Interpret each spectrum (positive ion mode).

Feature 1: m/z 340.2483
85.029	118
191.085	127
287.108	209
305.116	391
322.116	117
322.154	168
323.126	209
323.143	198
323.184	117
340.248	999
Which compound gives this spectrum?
Ion formula probably C19H34NO4+. It comes off at 0.5 min.

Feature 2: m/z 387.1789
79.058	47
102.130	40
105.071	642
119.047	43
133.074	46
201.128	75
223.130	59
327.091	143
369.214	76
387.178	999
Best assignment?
Tentatively Cc1ccc(C2OC3COC(c4ccc(C)cc4)OC3C(C(O)CO)O2)cc1 (C22H26O6, [M+H]+). This scan alone may not settle the call. It comes off at 0.5 min.
Peak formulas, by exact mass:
387.178: C22H27O6+ precursor
201.128: C14H17O+ (loss of C8H10O5)
105.071: C8H9+
Chance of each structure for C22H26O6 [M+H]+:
Cc1ccc(C2OC3COC(c4ccc(C)cc4)OC3C(C(O)CO)O2)cc1: 56%
Cc1ccc(COC2OC3COC(c4ccc(C)cc4)OC3C(O)C2O)cc1: 4%
none of these: 40%

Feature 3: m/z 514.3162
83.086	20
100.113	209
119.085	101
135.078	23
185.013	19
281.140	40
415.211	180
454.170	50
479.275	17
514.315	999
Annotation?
Fragments with one fitting formula: 119.085 C9H11+, 83.086 C6H11+. It comes off at 0.6 min.

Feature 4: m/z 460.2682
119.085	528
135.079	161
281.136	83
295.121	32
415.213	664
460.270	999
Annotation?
Neutral losses: C2H7N to 415.213. Fragments with one fitting formula: 119.085 C9H11+. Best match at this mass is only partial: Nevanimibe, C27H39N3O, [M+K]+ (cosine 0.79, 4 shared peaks). It comes off at 0.6 min.

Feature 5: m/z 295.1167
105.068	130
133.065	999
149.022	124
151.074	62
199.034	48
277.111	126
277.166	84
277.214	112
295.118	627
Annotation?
Composition C15H19O6+; not identified further. This scan alone may not settle the call. It comes off at 0.6 min.
Peak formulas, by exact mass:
295.118: C15H19O6+ precursor
133.065: C9H9O+ (loss of C6H10O5)

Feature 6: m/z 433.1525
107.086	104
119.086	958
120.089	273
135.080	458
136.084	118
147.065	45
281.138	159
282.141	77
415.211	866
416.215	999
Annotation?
Fragments with one fitting formula: 119.086 C9H11+, 107.086 C8H11+. It comes off at 0.6 min.

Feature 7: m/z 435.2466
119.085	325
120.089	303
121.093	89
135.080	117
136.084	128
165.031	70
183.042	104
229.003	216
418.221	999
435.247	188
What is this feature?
Neutral losses: NH3 to 418.221. Fragments with one fitting formula: 119.085 C9H11+. It comes off at 0.6 min.

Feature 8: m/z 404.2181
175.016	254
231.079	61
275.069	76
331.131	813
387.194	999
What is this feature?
Likely metal adduct ion. It comes off at 0.7 min.

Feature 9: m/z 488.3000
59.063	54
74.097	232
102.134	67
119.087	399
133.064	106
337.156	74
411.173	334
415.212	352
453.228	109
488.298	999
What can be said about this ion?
Fragments with one fitting formula: 119.087 C9H11+, 74.097 C4H12N+. It comes off at 0.8 min.

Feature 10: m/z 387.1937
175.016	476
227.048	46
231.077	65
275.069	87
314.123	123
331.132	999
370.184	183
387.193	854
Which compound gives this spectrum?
Neutral losses: C4H8 to 331.132. Formula candidates: C19H32O6P+ (68% of fragment height). It comes off at 0.8 min.

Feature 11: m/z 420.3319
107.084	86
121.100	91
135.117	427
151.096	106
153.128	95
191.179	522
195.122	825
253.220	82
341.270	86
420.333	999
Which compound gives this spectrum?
Ion C22H46NO6+, likely [M+NH4]+ of C22H42O6; structure open. It comes off at 0.8 min.
Peak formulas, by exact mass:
420.333: C22H46NO6+ precursor
341.270: C20H37O4+ (loss of C2H9NO2)
195.122: C8H19O5+
191.179: C14H23+
153.128: C10H17O+
151.096: C6H15O4+
135.117: C10H15+

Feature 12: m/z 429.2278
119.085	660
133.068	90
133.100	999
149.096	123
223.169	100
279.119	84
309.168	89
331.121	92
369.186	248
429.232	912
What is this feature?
Fragments with one fitting formula: 119.085 C9H11+. It comes off at 0.8 min.

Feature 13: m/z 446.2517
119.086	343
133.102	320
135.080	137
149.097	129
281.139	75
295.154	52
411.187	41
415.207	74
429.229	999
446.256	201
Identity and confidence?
Ion C25H36NO6+, likely [M+NH4]+ of C25H32O6; structure open. This scan alone may not settle the call. It comes off at 0.8 min.
Peak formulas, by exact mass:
446.256: C25H36NO6+ precursor
429.229: C25H33O6+ (loss of NH3)
295.154: C16H23O5+ (loss of C9H13NO)
281.139: C15H21O5+ (loss of C10H15NO)
149.097: C10H13O+
135.080: C9H11O+
133.102: C10H13+
119.086: C9H11+
Chance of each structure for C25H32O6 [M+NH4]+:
Cc1ccc(C2OC(C(O)CO)C3OC(c4ccc(C)c(C)c4)OC(C)C3O2)cc1C: 10%
Cc1ccc(C2OC3COC(c4ccc(C(C)C)cc4)OC3C(C(O)CO)O2)cc1C: 7%
Cc1ccc(C2OCC3OC(c4ccc(C(C)C)cc4)OC(C(O)CO)C3O2)cc1C: 4%
none of these: 79%

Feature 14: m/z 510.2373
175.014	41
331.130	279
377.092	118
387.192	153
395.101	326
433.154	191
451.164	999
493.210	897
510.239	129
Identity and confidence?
Ion C22H42NO8P2+, likely [M+NH4]+ of C22H38O8P2; structure open. This scan alone may not settle the call. It comes off at 0.8 min.
Peak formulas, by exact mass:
510.239: C22H42NO8P2+ precursor
493.210: C22H39O8P2+ (loss of NH3)
451.164: C19H33O8P2+ (loss of C3H9N)
433.154: C19H31O7P2+ (loss of C3H11NO)
395.101: C15H25O8P2+ (loss of C7H17N)

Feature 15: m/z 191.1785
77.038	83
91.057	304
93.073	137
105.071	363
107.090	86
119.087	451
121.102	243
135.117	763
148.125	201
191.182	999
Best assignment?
Neutral losses: C4H8 to 135.117. Fragments with one fitting formula: 135.117 C10H15+. It comes off at 0.8 min.

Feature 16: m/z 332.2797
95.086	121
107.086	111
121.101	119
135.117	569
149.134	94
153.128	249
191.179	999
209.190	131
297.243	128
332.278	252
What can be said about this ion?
Ion C18H38NO4+, likely [M+NH4]+ of C18H34O4; structure open. It comes off at 0.8 min.
Peak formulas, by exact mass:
332.278: C18H38NO4+ precursor
297.243: C18H33O3+ (loss of H2O + NH3)
153.128: C10H17O+ (loss of C8H21NO3)
135.117: C10H15+ (loss of C8H23NO4)
121.101: C9H13+
107.086: C8H11+
95.086: C7H11+
Chance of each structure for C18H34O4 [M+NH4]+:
CC(C)CC(C)(C#CC(C)(CC(C)C)OCCO)OCCO: 49%
2-(2-hydroxyethoxy)ethyl (Z)-tetradec-9-enoate, CCCCC=CCCCCCCCC(=O)OCCOCCO: 4%
none of these: 47%

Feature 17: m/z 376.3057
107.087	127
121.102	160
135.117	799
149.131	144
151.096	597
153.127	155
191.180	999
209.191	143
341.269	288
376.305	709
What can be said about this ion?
Ion formula probably C20H42NO5+. It comes off at 0.8 min.
Peak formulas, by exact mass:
376.305: C20H42NO5+ precursor
341.269: C20H37O4+ (loss of H2O + NH3)
191.180: C14H23+ (loss of C6H19NO5)
153.127: C10H17O+
151.096: C6H15O4+
135.117: C10H15+
121.102: C9H13+
107.087: C8H11+

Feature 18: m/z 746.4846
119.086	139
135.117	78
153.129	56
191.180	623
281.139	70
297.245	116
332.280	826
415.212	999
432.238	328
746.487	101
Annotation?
Fragments with one fitting formula: 135.117 C10H15+, 119.086 C9H11+. Formula candidates: C42H68NO10+ (86% of fragment height). It comes off at 0.9 min.

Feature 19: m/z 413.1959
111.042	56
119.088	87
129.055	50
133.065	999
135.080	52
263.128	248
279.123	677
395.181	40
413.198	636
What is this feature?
Ion C24H29O6+, likely [M+H]+ of C24H28O6; structure open. It comes off at 0.9 min.
Peak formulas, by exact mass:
413.198: C24H29O6+ precursor
279.123: C15H19O5+ (loss of C9H10O)
263.128: C15H19O4+ (loss of C9H10O2)
135.080: C9H11O+
133.065: C9H9O+
129.055: C6H9O3+

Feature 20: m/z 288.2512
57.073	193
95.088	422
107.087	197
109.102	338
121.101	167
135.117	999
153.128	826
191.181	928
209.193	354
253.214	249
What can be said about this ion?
Neutral losses: H2O + NH3 to 253.214. It comes off at 0.9 min.

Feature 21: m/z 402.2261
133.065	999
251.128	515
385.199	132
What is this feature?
Ion formula probably C23H32NO5+. It comes off at 0.9 min.
Peak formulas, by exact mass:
385.199: C23H29O5+ (loss of NH3)
251.128: C14H19O4+ (loss of C9H13NO)
133.065: C9H9O+

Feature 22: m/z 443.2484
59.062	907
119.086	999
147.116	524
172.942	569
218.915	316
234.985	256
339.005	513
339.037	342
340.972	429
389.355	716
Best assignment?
Fragments with one fitting formula: 119.086 C9H11+, 59.062 C2H7N2+. It comes off at 0.9 min.

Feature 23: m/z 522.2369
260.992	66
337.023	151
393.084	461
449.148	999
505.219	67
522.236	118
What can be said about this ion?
Formula candidates: C23H40NO10S+ (86% of fragment height). It comes off at 0.9 min.

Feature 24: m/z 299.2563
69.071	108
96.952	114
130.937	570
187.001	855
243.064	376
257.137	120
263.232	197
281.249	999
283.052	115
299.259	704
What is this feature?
Ion C18H35O3+, likely [M+H]+ of C18H34O3; structure open. It comes off at 1.0 min.

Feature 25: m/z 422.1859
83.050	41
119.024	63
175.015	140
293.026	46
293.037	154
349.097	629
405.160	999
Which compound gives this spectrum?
Neutral losses: NH3 to 405.160. Formula candidates: C22H29N3NaO2S+ (88% of fragment height). It comes off at 1.0 min.

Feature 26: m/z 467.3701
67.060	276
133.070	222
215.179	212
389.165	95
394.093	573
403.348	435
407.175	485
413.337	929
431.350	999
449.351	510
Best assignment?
Ion formula probably C28H51O5+. This scan alone may not settle the call. It comes off at 1.0 min.

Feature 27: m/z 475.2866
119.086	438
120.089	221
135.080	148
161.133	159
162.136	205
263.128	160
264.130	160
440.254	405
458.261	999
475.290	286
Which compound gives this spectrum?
Neutral losses: NH3 to 458.261. Fragments with one fitting formula: 161.133 C12H17+, 119.086 C9H11+. It comes off at 1.0 min.

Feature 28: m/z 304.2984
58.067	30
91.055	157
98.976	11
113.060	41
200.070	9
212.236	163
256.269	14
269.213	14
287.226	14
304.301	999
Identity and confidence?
Benzododecinium, CCCCCCCCCCCC[N+](C)(C)Cc1ccccc1 or a close isomer (C21H38N, [M]+). This scan alone may not settle the call. It comes off at 1.0 min.
Peak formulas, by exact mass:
304.301: C21H38N+ precursor
212.236: C14H30N+ (loss of C7H8)
91.055: C7H7+
Chance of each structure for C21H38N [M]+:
Benzododecinium, CCCCCCCCCCCC[N+](C)(C)Cc1ccccc1: 90%
none of these: 10%

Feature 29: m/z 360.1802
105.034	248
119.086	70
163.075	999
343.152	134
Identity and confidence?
[M+NH4]+ of C20H22O5; a weak lead is Di(propylene glycol) dibenzoate, CC(COCC(C)OC(=O)c1ccccc1)OC(=O)c1ccccc1 or something close to it. It comes off at 1.0 min.
Peak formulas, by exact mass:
343.152: C20H23O5+ (loss of NH3)
163.075: C10H11O2+ (loss of C10H15NO3)
119.086: C9H11+
105.034: C7H5O+
Chance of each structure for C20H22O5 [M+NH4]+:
Di(propylene glycol) dibenzoate, CC(COCC(C)OC(=O)c1ccccc1)OC(=O)c1ccccc1: 40%
3-(3-benzoyloxypropoxy)propyl benzoate, O=C(OCCCOCCCOC(=O)c1ccccc1)c1ccccc1: 8%
2-(2-benzoyloxypropoxy)propyl benzoate, CC(COC(=O)c1ccccc1)OCC(C)OC(=O)c1ccccc1: 4%
2-(1-benzoyloxypropan-2-yloxy)propyl benzoate, CC(COC(=O)c1ccccc1)OC(C)COC(=O)c1ccccc1: 3%
none of these: 45%

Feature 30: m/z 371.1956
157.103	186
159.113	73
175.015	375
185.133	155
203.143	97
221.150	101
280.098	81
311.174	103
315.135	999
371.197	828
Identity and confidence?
Ion formula probably C21H27N2O4+. This ion alone may not settle the call. It comes off at 1.0 min.
Peak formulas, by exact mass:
371.197: C21H27N2O4+ precursor
315.135: C17H19N2O4+ (loss of C4H8)
311.174: C19H23N2O2+ (loss of C2H4O2)
221.150: C9H21N2O4+ (loss of C12H6)
203.143: C14H19O+ (loss of C7H8N2O3)
185.133: C14H17+ (loss of C7H10N2O4)
159.113: C7H15N2O2+

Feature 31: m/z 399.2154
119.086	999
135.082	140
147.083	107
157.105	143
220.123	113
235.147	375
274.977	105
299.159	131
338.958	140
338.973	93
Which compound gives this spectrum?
Fragments with one fitting formula: 119.086 C9H11+. It comes off at 1.0 min.

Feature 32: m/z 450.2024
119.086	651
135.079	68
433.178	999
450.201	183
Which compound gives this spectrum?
Neutral losses: NH3 to 433.178. Fragments with one fitting formula: 119.086 C9H11+. Formula candidates: C25H28N3O5+ (86% of fragment height); C22H32N3O5S+ (86% of fragment height); C20H33N3NaO5S+ (91% of fragment height). It comes off at 1.0 min.

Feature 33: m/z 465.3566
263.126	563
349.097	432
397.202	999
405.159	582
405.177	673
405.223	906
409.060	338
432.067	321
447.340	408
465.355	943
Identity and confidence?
Ion formula probably C28H49O5+. This scan alone may not settle the call. Some main peaks are unassigned, so the spectrum may be mixed. It comes off at 1.0 min.

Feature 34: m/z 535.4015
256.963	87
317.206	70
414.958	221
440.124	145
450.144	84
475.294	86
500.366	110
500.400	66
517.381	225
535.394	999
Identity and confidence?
Neutral losses: H2O + NH3 to 500.366. It comes off at 1.1 min.

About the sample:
Species: Homo sapiens
This injection: time: visit 1; clinical group: metabolic syndrome; material: plasma
Title: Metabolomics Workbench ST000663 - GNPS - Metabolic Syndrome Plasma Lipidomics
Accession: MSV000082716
